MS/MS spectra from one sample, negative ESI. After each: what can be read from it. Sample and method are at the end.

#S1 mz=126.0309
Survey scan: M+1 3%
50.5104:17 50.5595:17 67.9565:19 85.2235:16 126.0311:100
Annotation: Ion formula probably C4H4N3O2-. This scan alone may not settle the call. Eluted at 5.6 min. CE 40.

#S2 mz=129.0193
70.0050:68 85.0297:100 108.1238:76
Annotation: Ion formula C5H5O4-; adduct and structure open. The spectrum may be mixed. Eluted at 5.7 min. CE 50.

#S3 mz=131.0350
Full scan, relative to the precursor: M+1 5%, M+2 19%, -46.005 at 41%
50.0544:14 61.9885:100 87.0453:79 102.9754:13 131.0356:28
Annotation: Ion formula C5H7O4-; adduct and structure open. Eluted at 5.6 min. CE 40.

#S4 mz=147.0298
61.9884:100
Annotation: Ion formula C5H7O5-; adduct and structure open. Another ion of the same compound would help confirm this. Some main peaks are unassigned, so the spectrum may be mixed. The spectrum may be mixed. Eluted at 5.7 min. CE 40.

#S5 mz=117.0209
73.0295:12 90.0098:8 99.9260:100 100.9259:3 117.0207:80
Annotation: Reads as inorganic or metal-containing ion. This scan alone may not settle the call. The spectrum may be mixed. Eluted at 5.7 min. CE 40.

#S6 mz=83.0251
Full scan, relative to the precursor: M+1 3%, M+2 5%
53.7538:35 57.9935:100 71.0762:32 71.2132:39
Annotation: Ion formula C3H3N2O-; adduct and structure open. This scan alone may not settle the call. Some main peaks are unassigned, so the spectrum may be mixed. Eluted at 5.6 min. CE 10.

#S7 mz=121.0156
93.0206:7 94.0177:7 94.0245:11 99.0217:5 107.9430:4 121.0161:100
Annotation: Ion formula probably C4HN4O-. This scan alone may not settle the call. The spectrum may be mixed. Eluted at 5.7 min. CE 40.

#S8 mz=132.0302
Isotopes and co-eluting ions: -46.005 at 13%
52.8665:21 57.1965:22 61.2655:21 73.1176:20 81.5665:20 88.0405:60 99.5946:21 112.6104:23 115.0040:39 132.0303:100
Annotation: Ion formula C4H6NO4-; adduct and structure open. Eluted at 5.7 min. CE 20.

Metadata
Acquired on: Thermo Orbitrap Exploris 120
Study design: Intestinal epithelial cell-specific TIGAR knockout mice were compared with floxed control mice to test whether accumulation of 6-phosphogluconate and lactate seen in TIGAR-knockout cells is conserved in vivo. Colon tissue from three mice per genotype was analysed by untargeted metabolomics.
Sample: run type: pooled QC; method: QC scan range m/z 70-160; material: Colon; chromatography: HILIC; Atlantis Premier BEH Z-HILIC Column (2.1 × 100 mm, 1.7 μm)
Dataset: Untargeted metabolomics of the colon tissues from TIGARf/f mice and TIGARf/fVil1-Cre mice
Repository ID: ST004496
